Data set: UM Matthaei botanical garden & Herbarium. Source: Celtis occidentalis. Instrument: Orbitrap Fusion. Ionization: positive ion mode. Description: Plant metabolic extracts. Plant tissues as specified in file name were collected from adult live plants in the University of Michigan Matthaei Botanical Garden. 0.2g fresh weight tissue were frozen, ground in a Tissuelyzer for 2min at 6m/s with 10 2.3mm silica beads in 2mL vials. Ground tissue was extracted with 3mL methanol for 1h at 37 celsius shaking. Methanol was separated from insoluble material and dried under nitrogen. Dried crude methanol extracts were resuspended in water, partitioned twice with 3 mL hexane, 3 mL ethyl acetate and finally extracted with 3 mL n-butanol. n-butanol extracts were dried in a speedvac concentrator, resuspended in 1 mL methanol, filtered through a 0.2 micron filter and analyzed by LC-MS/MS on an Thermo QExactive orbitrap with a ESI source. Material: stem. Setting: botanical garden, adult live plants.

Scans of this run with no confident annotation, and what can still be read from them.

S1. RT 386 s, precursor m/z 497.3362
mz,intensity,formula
55.0549,10,
177.0544,179,C10H9O3+
194.8699,13,
226.9261,11,
240.2412,11,
248.1278,333,C14H18NO3+
250.2148,39,
293.8199,13,
369.2177,24,C22H29N2O3+
381.2165,56,C23H29N2O3+
423.2625,26,C26H35N2O3+
453.3111,107,C28H41N2O3+
497.3366,999,C30H45N2O4+ (precursor)
Which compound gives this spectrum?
Best ion formula, uncertain: C30H45N2O4+.

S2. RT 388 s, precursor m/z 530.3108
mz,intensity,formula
57.0595,24,
70.0656,686,C4H8N+
116.0706,253,C5H10NO2+
135.0801,109,C9H11O+
173.0959,44,C12H13O+
202.2180,29,
265.1791,188,C16H25O3+
306.1709,49,C17H24NO4+
399.2127,33,
530.3097,999,C30H44NO7+ (precursor)
Annotation?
C30H44NO7+; most likely C30H43NO7 as [M+H]+. No structure assigned. Class: Benzene and substituted derivatives.

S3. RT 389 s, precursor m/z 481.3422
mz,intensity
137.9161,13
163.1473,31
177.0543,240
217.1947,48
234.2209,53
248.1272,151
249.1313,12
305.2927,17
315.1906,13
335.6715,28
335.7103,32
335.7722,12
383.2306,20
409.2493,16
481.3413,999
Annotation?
Formula candidates: C30H45N2O3+ 0.39. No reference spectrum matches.

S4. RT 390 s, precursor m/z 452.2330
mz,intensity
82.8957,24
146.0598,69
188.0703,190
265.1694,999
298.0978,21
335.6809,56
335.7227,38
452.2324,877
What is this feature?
Formula candidates: C29H30N3O2+ 0.32. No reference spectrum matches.

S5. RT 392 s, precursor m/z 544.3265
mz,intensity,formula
84.0812,586,C5H10N+
86.0238,13,
105.0035,13,
130.0861,125,C6H12NO2+
135.0800,63,C9H11O+
173.0960,14,
191.1079,16,
212.2240,13,
265.1790,114,C16H25O3+
335.6649,22,
335.7017,56,
335.7672,14,
544.3255,999,C31H46NO7+ (precursor)
Best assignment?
Best ion formula, uncertain: C31H46NO7+.

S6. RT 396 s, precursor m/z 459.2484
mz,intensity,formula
145.0281,67,C9H5O2+
177.0542,999,C10H9O3+
221.2011,21,
222.1850,76,C14H24NO+
239.2111,316,C14H27N2O+
265.1901,74,C15H25N2O2+
283.2008,126,C15H27N2O3+
415.2587,45,C24H35N2O4+
Identity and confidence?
C25H35N2O6+; most likely C25H34N2O6 as [M+H]+. No structure assigned.

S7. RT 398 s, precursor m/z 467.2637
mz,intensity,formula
85.0288,24,
97.0651,164,C6H9O+
109.1011,22,
115.0754,39,
127.0392,41,C6H7O3+
137.0956,37,
149.0958,22,
149.1318,27,
151.1115,61,C10H15O+
165.1269,124,C11H17O+
191.1429,38,
209.1531,999,C13H21O2+
241.1068,56,C12H17O5+
259.1175,46,C12H19O6+
Identity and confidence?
Best ion formula, uncertain: C25H39O8+.

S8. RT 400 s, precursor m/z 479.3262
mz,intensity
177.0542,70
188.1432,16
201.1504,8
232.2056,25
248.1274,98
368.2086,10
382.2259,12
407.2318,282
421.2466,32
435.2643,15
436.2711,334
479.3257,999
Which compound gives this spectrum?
Formula candidates: C30H43N2O3+ 0.56. Top candidate: [M+H]+ of C30H42N2O3. Under C30H43N2O3+: fragment formulas: 435.2643 C27H35N2O3+, 407.2318 C25H31N2O3+, 248.1274 C14H18NO3+, 232.2056 C16H26N+, 188.1432 C13H18N+, 177.0542 C10H9O3+. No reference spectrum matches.

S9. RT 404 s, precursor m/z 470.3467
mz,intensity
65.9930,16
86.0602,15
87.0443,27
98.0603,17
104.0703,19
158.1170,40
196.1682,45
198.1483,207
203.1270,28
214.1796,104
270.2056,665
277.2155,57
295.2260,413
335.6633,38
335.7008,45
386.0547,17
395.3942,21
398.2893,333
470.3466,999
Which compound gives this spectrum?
Formula candidates: C26H48NO6+ 0.76. Under C26H48NO6+: fragments: 398.2893 C22H40NO5+, 295.2260 C18H31O3+, 277.2155 C18H29O2+, 270.2056 C15H28NO3+, 214.1796 C12H24NO2+, 203.1270 C10H19O4+, 198.1483 C11H20NO2+, 158.1170 C8H16NO2+, 87.0443 C4H7O2+. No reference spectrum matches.

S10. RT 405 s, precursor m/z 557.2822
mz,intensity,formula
177.0542,24,
197.0779,32,
199.0363,25,
313.1154,34,
333.2166,32,
341.1825,72,C18H26N2NaO3+
355.1983,185,C19H28N2NaO3+
365.1826,383,C20H26N2NaO3+
383.1932,999,C20H28N2NaO4+
395.1928,62,C21H28N2NaO4+
439.2557,110,C24H36N2NaO4+
467.2584,29,
485.2252,41,C24H34N2NaO7+
557.2819,530,C28H42N2NaO8+ (precursor)
What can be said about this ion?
Best ion formula, uncertain: C28H42N2NaO8+. Another ion of the same compound would help confirm this.

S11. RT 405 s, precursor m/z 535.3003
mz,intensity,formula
72.0813,24,
126.1276,154,C8H16N+
143.1540,50,C8H19N2+
145.0281,26,
177.0543,999,C10H9O3+
246.1121,23,
248.1275,242,C14H18NO3+
265.1539,30,
269.2215,122,C15H29N2O2+
299.1099,23,
319.2009,433,C18H27N2O3+
343.1642,22,
427.2192,41,
445.2726,172,
517.2900,62,C28H41N2O7+
535.2977,66,C28H43N2O8+ (precursor)
Best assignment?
C28H43N2O8+; most likely C28H42N2O8 as [M+H]+. No structure assigned.

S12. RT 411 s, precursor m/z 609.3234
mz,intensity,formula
82.8947,64,
85.8968,35,
88.0730,34,
94.0813,38,
194.0362,42,
224.7952,35,
276.1019,44,
289.0509,55,
297.0942,74,C12H18NaO7+
299.1094,999,C12H20NaO7+
335.6964,122,
335.7332,75,
417.1718,201,C17H30NaO10+
446.1229,39,
491.2583,495,
609.3242,230,C30H50NaO11+ (precursor)
Best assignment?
Best ion formula, uncertain: C30H50NaO11+. Another ion of the same compound would help confirm this.

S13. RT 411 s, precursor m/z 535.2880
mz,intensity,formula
126.1275,35,
177.0544,258,C10H9O3+
180.8496,13,
248.1279,84,
259.1658,53,C15H24NaO2+
259.9619,15,
261.1816,16,
269.2221,37,
297.0945,19,
299.1095,616,C12H20NaO7+
319.2013,126,
335.6550,41,
427.2212,17,
445.2682,55,
477.2283,16,
517.2924,60,
535.2868,999,C27H44NaO9+ (precursor)
Identity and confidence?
C27H44NaO9+; most likely C27H44O9 as [M+Na]+. No structure assigned. This scan alone may not settle the call.

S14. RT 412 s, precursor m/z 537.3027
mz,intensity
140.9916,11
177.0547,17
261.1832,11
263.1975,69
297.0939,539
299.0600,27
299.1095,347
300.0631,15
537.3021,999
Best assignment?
Formula candidates: C27H46NaO9+ 0.40. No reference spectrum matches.

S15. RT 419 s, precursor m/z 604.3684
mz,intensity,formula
55.0552,34,
73.0653,42,C4H9O+
91.9422,29,
93.0703,112,C7H9+
107.0857,182,C8H11+
119.0854,79,C9H11+
121.1011,171,C9H13+
129.1278,37,
133.1010,453,C10H13+
135.1164,78,C10H15+
149.1322,827,C11H17+
150.0484,32,
159.1438,33,
175.1477,317,C13H19+
193.1584,999,C13H21O+
221.8503,33,
254.9183,34,
271.9777,39,
335.6594,42,
335.6934,72,
335.7279,45,
What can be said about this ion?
Best ion formula, uncertain: C30H54NO11+. Another ion of the same compound would help confirm this.

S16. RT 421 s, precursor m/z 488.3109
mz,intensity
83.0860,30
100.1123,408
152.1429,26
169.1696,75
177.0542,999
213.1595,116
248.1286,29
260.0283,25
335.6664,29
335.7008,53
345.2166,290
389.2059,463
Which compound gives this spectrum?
Fragments with one fitting formula: 169.1696 C10H21N2+, 100.1123 C6H14N+. Formula candidates: C27H42N3O5+ 0.12. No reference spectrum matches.
